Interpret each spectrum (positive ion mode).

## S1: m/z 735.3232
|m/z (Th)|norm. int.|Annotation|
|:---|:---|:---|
|259.116|7.9||
|282.146|10.7||
|326.125|10.4||
|350.074|12.0||
|404.021|8.5||
|539.226|9.1||
|650.276|8.8||
|707.324|12.9|C36H44N8NaO6+ loss of CO|
|709.340|10.7||
|735.325|100.0|C37H44N8NaO7+ precursor|
ID: Ion formula probably C37H44N8NaO7+. This ion alone may not settle the call. Observed at 3.9 min.

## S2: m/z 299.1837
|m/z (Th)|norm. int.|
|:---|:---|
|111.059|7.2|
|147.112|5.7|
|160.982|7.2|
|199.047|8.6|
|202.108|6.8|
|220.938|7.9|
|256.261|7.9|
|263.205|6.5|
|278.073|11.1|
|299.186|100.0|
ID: Ion formula probably C16H27O5+. A better scan would help confirm this. Observed at 3.9 min.

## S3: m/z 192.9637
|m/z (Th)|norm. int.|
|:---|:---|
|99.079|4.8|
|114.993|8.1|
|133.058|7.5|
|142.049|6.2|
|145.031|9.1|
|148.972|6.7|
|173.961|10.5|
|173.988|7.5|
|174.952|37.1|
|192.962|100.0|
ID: Likely inorganic or metal-containing ion. A better scan would help confirm this. Observed at 4.0 min.

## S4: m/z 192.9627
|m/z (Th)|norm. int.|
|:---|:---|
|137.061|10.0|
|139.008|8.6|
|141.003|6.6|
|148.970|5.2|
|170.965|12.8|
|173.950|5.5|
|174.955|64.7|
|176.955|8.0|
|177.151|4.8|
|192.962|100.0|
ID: Likely inorganic or metal-containing ion. A better scan would help confirm this. Observed at 4.0 min.

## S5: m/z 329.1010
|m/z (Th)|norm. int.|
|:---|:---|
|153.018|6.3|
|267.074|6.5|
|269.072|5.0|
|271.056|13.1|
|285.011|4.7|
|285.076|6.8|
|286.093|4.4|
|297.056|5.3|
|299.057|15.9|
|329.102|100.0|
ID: Ion formula probably C18H17O6+. Observed at 4.1 min.

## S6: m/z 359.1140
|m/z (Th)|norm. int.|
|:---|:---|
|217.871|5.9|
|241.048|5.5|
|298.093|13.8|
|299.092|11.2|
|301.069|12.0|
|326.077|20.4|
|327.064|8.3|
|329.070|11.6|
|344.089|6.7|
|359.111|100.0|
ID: C19H19O7+; most likely C19H18O7 as [M+H]+. No structure assigned. Observed at 4.1 min.

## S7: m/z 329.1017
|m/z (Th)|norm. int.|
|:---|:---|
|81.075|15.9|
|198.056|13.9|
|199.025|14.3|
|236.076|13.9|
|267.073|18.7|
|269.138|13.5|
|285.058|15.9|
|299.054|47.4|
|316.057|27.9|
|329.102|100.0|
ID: Ion formula probably C18H17O6+. Observed at 4.1 min.

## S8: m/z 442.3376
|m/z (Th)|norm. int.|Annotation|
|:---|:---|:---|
|99.079|9.1|C6H11O+|
|115.051|9.6||
|117.090|100.0|C6H13O2+|
|175.132|57.7|C9H19O3+|
|234.182|11.6||
|318.017|9.6||
|368.271|10.4||
|425.310|97.2|C21H45O8+ loss of NH3|
|426.315|9.9||
|442.340|14.2|C21H48NO8+ precursor|
ID: Tentatively PPG (7), CC(O)COC(C)COC(C)COC(C)COC(C)COC(C)COC(C)CO or a related isomer (C21H44O8, [M+NH4]+). A better scan would help confirm this. Observed at 4.2 min.
Ranked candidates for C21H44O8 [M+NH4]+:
PPG (7), CC(O)COC(C)COC(C)COC(C)COC(C)COC(C)COC(C)CO: 0.31
not listed: 0.69

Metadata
Source: Citrus sinensis
Mass spectrometer: maXis 4G
Extract: ethanol
Strain: Valencia orange
Material: leaf
Title: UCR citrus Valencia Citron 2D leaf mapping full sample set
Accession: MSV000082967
